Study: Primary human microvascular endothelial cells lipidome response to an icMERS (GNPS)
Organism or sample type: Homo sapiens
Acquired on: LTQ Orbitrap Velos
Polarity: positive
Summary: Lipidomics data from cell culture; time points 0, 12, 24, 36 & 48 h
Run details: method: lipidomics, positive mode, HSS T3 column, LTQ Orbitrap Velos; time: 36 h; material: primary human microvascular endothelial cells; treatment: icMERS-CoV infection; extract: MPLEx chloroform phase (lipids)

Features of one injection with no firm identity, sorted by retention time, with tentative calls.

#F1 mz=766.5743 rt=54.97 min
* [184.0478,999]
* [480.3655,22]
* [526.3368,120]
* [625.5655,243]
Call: Tentative composition C44H81NO7P+. A better scan would help confirm this.

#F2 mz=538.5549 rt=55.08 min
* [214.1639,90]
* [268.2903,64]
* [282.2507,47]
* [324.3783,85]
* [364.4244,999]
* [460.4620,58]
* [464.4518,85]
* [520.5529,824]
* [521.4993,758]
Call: Tentative composition C35H72NO2+.

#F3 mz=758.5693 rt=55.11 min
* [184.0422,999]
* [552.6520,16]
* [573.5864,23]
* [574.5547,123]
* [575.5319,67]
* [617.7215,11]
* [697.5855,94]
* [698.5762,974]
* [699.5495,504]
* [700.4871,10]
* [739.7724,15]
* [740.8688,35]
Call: Tentative composition C42H81NO8P+. A better scan would help confirm this.
